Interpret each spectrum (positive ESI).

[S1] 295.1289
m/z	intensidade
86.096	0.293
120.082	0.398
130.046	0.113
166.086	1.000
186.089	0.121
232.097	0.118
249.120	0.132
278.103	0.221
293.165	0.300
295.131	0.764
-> Tentatively Glutamylphenylalanine, NC(CCC(=O)NC(Cc1ccccc1)C(=O)O)C(=O)O (C14H18N2O5, [M+H]+). RT = 1.5 min.
Possible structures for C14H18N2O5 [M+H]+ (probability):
Glutamylphenylalanine, NC(CCC(=O)NC(Cc1ccccc1)C(=O)O)C(=O)O, p=0.61
none of these, p=0.39
Fragment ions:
295.131: C14H19N2O5+ (precursor)
278.103: C14H16NO5+ (NH3 lost)
232.097: C13H14NO3+ (CH5NO2 lost)
186.089: C12H12NO+ (C2H7NO4 lost)
166.086: C9H12NO2+ (C5H7NO3 lost)
120.082: C8H10N+ (C6H9NO5 lost)
86.096: C5H12N+

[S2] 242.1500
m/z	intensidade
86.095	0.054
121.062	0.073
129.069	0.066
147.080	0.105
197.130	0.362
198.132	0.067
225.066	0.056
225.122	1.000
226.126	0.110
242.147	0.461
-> Tentatively CC(C)CC1NC(=O)C(CCC(N)=O)NC1=O or a related isomer (C11H19N3O3, [M+H]+). RT = 1.5 min.
Possible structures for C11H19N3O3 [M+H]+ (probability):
CC(C)CC1NC(=O)C(CCC(N)=O)NC1=O, p=0.67
none of these, p=0.33
Fragment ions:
242.147: C11H20N3O3+ (precursor)
225.122: C11H17N2O3+ (NH3 lost)
197.130: C10H17N2O2+ (CH3NO lost)
147.080: C10H11O+ (CH9N3O2 lost)
129.069: C10H9+ (CH11N3O3 lost)
121.062: C3H9N2O3+ (C8H11N lost)
86.095: C5H12N+ (C6H8N2O3 lost)

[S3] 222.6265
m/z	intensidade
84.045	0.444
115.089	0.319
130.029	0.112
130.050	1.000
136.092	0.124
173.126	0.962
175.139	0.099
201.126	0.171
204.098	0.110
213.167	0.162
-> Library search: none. Formula: undetermined. RT = 1.5 min

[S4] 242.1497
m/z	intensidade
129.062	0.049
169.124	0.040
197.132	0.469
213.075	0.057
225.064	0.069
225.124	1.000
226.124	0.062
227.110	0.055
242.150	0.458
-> Ion formula probably C11H20N3O3+. This scan alone may not settle the call. RT = 1.5 min.
Fragment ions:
242.150: C11H20N3O3+ (precursor)
225.124: C11H17N2O3+ (NH3 lost)
169.124: C10H17O2+ (CH3N3O lost)

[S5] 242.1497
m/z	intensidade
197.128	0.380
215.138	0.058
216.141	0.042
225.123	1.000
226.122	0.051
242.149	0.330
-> Likely CC(C)CC1NC(=O)C(CCC(N)=O)NC1=O or a close isomer (C11H19N3O3, [M+H]+). RT = 1.5 min.
Possible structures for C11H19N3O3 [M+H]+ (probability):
CC(C)CC1NC(=O)C(CCC(N)=O)NC1=O, p=0.71
none of these, p=0.29
Fragment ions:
242.149: C11H20N3O3+ (precursor)
225.123: C11H17N2O3+ (NH3 lost)
215.138: C10H19N2O3+ (HCN lost)
197.128: C10H17N2O2+ (CH3NO lost)

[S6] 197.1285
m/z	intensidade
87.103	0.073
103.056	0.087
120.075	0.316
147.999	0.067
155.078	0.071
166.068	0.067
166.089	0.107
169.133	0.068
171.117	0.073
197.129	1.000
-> Ion formula probably C10H17N2O2+. This scan alone may not settle the call. RT = 1.5 min

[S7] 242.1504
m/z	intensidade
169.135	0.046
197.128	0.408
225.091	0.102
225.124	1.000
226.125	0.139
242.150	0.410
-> Tentatively CC(C)CC1NC(=O)C(CCC(N)=O)NC1=O or a related isomer (C11H19N3O3, [M+H]+). Likely class: Carboxylic acids and derivatives. RT = 1.6 min.
Possible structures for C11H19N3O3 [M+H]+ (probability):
CC(C)CC1NC(=O)C(CCC(N)=O)NC1=O, p=0.69
none of these, p=0.31
Fragment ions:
242.150: C11H20N3O3+ (precursor)
225.124: C11H17N2O3+ (NH3 lost)
197.128: C10H17N2O2+ (CH3NO lost)
169.135: C9H17N2O+ (C2H3NO2 lost)

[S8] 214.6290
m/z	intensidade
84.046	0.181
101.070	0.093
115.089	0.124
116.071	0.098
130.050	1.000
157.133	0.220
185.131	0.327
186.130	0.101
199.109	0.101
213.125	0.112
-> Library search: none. Formula: undetermined. RT = 1.6 min

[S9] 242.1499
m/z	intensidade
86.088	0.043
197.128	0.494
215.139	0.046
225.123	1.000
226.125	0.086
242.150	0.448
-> Likely CC(C)CC1NC(=O)C(CCC(N)=O)NC1=O or a close isomer (C11H19N3O3, [M+H]+). RT = 1.6 min.
Possible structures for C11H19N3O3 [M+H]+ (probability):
CC(C)CC1NC(=O)C(CCC(N)=O)NC1=O, p=0.70
none of these, p=0.30
Fragment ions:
242.150: C11H20N3O3+ (precursor)
225.123: C11H17N2O3+ (NH3 lost)
215.139: C10H19N2O3+ (HCN lost)
197.128: C10H17N2O2+ (CH3NO lost)

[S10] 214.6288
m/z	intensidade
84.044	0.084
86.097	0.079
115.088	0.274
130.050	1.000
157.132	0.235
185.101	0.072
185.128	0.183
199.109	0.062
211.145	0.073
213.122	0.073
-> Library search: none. Formula: undetermined. RT = 1.6 min

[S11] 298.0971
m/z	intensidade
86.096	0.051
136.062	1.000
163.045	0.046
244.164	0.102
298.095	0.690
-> Tentatively 5'-methylthioadenosine, CSCC1OC(n2cnc3c(N)ncnc32)C(O)C1O or a related isomer (C11H15N5O3S, [M+H]+). RT = 1.6 min.
Fragment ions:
298.095: C11H16N5O3S+ (precursor)
136.062: C5H6N5+ (C6H10O3S lost)
86.096: C5H12N+

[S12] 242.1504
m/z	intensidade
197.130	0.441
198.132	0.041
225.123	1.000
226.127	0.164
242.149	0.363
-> Likely CC(C)CC1NC(=O)C(CCC(N)=O)NC1=O or a close isomer (C11H19N3O3, [M+H]+). Likely class: Carboxylic acids and derivatives. RT = 1.7 min.
Possible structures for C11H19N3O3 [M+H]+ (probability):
CC(C)CC1NC(=O)C(CCC(N)=O)NC1=O, p=0.72
none of these, p=0.28
Fragment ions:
242.149: C11H20N3O3+ (precursor)
225.123: C11H17N2O3+ (NH3 lost)
197.130: C10H17N2O2+ (CH3NO lost)

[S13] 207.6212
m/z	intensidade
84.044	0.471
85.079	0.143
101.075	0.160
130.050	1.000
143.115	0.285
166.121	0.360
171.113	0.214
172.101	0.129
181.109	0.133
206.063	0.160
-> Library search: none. Formula: undetermined. RT = 1.7 min

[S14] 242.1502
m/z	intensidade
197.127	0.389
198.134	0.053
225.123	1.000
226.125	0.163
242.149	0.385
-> Likely CC(C)CC1NC(=O)C(CCC(N)=O)NC1=O or a close isomer (C11H19N3O3, [M+H]+). RT = 1.8 min.
Possible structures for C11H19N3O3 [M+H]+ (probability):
CC(C)CC1NC(=O)C(CCC(N)=O)NC1=O, p=0.71
none of these, p=0.29
Fragment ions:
242.149: C11H20N3O3+ (precursor)
225.123: C11H17N2O3+ (NH3 lost)
197.127: C10H17N2O2+ (CH3NO lost)

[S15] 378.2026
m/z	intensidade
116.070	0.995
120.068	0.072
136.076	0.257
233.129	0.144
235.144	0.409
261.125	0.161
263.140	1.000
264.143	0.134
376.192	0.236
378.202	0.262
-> Tentatively Tyr-Val-Pro, CC(C)C(NC(=O)C(N)Cc1ccc(O)cc1)C(=O)N1CCCC1C(=O)O or a related isomer (C19H27N3O5, [M+H]+). Likely class: Carboxylic acids and derivatives. RT = 1.8 min.
Possible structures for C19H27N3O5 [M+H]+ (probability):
Tyr-Val-Pro, CC(C)C(NC(=O)C(N)Cc1ccc(O)cc1)C(=O)N1CCCC1C(=O)O, p=0.66
Val-Tyr-Pro, CC(C)C(N)C(=O)NC(Cc1ccc(O)cc1)C(=O)N1CCCC1C(=O)O, p=0.12
none of these, p=0.22
Fragment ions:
378.202: C19H28N3O5+ (precursor)
263.140: C14H19N2O3+ (C5H9NO2 lost)
261.125: C14H17N2O3+ (C5H11NO2 lost)
235.144: C13H19N2O2+ (C6H9NO3 lost)
233.129: C13H17N2O2+ (C6H11NO3 lost)
136.076: C8H10NO+
116.070: C5H10NO2+

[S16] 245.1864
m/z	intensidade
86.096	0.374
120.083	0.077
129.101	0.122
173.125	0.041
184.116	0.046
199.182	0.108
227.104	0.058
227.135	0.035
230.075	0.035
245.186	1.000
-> Ion C12H25N2O3+, likely [M+H]+ of C12H24N2O3; structure open. RT = 1.8 min.
Possible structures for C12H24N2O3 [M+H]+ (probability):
Leucylleucine, CC(C)CC(N)C(=O)NC(CC(C)C)C(=O)O, p=0.07
H-Leu-Ile-OH, CCC(C)C(NC(=O)C(N)CC(C)C)C(=O)O, p=0.07
none of these, p=0.86
Fragment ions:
245.186: C12H25N2O3+ (precursor)
199.182: C11H23N2O+ (CH2O2 lost)
129.101: C6H13N2O+ (C6H12O2 lost)
86.096: C5H12N+ (C7H13NO3 lost)

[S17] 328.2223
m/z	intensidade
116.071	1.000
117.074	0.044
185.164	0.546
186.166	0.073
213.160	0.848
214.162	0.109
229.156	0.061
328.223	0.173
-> Tentatively Ile-Val-Pro, CCC(C)C(N)C(=O)NC(C(=O)N1CCCC1C(=O)O)C(C)C or a related isomer (C16H29N3O4, [M+H]+). Likely class: Carboxylic acids and derivatives. RT = 2.0 min.
Possible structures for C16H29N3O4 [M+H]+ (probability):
Val-Leu-Pro, CC(C)CC(NC(=O)C(N)C(C)C)C(=O)N1CCCC1C(=O)O, p=0.29
Val-Ile-Pro, CCC(C)C(NC(=O)C(N)C(C)C)C(=O)N1CCCC1C(=O)O, p=0.14
Ile-Val-Pro, CCC(C)C(N)C(=O)NC(C(=O)N1CCCC1C(=O)O)C(C)C, p=0.06
Leu-Val-Pro, CC(C)CC(N)C(=O)NC(C(=O)N1CCCC1C(=O)O)C(C)C, p=0.05
none of these, p=0.46
Fragment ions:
328.223: C16H30N3O4+ (precursor)
229.156: C11H21N2O3+ (C5H9NO lost)
213.160: C11H21N2O2+ (C5H9NO2 lost)
185.164: C10H21N2O+ (C6H9NO3 lost)
116.071: C5H10NO2+

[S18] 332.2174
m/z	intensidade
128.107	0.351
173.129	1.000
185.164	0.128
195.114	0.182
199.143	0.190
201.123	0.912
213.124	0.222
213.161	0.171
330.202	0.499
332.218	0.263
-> Ion formula probably C15H30N3O5+. RT = 2.4 min.
Possible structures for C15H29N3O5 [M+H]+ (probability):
Ser-Leu-Leu, CC(C)CC(NC(=O)C(CC(C)C)NC(=O)C(N)CO)C(=O)O, p=0.20
Ser-Ile-Ile, CCC(C)C(NC(=O)C(NC(=O)C(N)CO)C(C)CC)C(=O)O, p=0.10
Thr-Val-Leu, CC(C)CC(NC(=O)C(NC(=O)C(N)C(C)O)C(C)C)C(=O)O, p=0.07
Ser-Ile-Leu, CCC(C)C(NC(=O)C(N)CO)C(=O)NC(CC(C)C)C(=O)O, p=0.07
Ser-Leu-Ile, CCC(C)C(NC(=O)C(CC(C)C)NC(=O)C(N)CO)C(=O)O, p=0.04
none of these, p=0.52
Fragment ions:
332.218: C15H30N3O5+ (precursor)
213.161: C11H21N2O2+ (C4H9NO3 lost)
213.124: C10H17N2O3+ (C5H13NO2 lost)
201.123: C9H17N2O3+ (C6H13NO2 lost)
199.143: C10H19N2O2+ (C5H11NO3 lost)
185.164: C10H21N2O+ (C5H9NO4 lost)
173.129: C8H17N2O2+ (C7H13NO3 lost)
128.107: C7H14NO+

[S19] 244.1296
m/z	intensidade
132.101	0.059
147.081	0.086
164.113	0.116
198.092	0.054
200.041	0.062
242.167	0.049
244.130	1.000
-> Ion formula probably C10H18N3O4+. This scan alone may not settle the call. RT = 2.6 min

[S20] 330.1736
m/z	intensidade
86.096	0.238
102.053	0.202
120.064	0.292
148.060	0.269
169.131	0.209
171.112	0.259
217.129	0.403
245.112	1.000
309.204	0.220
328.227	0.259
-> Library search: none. Formula: undetermined. Small ions: 120.064 C4H10NO3+, 86.096 C5H12N+. RT = 2.8 min

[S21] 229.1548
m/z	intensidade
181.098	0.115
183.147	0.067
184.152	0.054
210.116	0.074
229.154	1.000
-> Ion formula probably C11H21N2O3+. This ion alone may not settle the call. RT = 2.9 min.
Fragment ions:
229.154: C11H21N2O3+ (precursor)
183.147: C10H19N2O+ (CH2O2 lost)
181.098: C9H13N2O2+ (C2H8O lost)

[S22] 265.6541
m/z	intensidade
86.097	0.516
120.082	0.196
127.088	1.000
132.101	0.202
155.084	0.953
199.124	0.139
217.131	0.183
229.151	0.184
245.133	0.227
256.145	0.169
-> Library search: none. Formula: undetermined. RT = 3.1 min

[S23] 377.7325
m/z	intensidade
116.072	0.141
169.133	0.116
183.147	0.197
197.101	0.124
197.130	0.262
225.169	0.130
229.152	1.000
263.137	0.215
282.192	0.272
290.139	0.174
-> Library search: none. Formula: undetermined. Small ions: 116.072 C5H10NO2+. RT = 3.4 min

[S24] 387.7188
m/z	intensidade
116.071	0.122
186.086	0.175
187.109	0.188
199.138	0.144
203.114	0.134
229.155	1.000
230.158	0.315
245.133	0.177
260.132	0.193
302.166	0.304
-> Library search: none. Formula: undetermined. Small ions: 116.071 C5H10NO2+. RT = 3.7 min

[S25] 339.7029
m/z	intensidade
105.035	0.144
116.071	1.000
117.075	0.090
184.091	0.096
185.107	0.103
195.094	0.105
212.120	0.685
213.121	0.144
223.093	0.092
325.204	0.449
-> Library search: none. Formula: undetermined. Small ions: 116.071 C5H10NO2+. RT = 3.7 min

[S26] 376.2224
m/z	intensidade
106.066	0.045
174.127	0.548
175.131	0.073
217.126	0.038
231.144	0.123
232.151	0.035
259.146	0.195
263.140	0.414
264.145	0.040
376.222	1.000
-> Ion formula probably C20H30N3O4+. Likely class: Carboxylic acids and derivatives. This scan alone may not settle the call. RT = 3.8 min.
Fragment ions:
259.146: C15H19N2O2+ (C5H11NO2 lost)
174.127: C12H16N+
106.066: C7H8N+

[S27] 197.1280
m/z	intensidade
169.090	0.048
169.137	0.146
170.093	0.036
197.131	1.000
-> Ion formula probably C10H17N2O2+. RT = 3.9 min

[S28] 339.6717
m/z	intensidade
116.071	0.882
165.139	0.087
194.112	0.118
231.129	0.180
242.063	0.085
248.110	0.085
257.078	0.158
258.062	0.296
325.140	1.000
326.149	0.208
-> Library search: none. Formula: undetermined. Small ions: 116.071 C5H10NO2+. RT = 3.9 min

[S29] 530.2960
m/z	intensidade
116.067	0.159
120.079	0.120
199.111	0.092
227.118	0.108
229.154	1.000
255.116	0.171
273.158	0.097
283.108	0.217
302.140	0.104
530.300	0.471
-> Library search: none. Formula: undetermined. RT = 4.0 min

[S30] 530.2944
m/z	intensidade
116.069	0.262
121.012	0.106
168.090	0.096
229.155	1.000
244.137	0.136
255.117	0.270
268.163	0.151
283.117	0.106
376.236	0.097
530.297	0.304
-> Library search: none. Formula: undetermined. Small ions: 116.069 C5H10NO2+. RT = 4.0 min

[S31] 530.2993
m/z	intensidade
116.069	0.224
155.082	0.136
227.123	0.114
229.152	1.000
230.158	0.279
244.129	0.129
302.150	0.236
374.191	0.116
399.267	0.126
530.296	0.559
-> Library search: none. Formula: undetermined. Small ions: 116.069 C5H10NO2+. RT = 4.1 min

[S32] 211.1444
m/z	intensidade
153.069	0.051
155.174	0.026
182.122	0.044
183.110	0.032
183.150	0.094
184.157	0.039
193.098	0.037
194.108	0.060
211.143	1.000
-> The ion is C11H19N2O2+. This scan alone may not settle the call. RT = 4.1 min

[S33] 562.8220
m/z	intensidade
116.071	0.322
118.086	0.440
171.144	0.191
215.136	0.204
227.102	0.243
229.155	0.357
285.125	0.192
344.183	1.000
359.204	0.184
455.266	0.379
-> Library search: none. Formula: undetermined. Small ions: 118.086 C5H12NO2+, 116.071 C5H10NO2+. RT = 4.1 min

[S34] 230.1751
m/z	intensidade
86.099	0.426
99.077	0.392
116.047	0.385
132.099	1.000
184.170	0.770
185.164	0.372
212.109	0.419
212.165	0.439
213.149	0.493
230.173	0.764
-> Ion C12H24NO3+, likely [M+H]+ of C12H23NO3; structure open. RT = 4.2 min

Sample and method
Source: Staphylococcus epidermidis
Acquired on: maXis
Material: bacterial culture supernatant extract
Extract: methanol
Setting: healthy human skin isolate
Medium: Tryptic Soy Broth
Study: Staphylococcus healthy skin isolates
MassIVE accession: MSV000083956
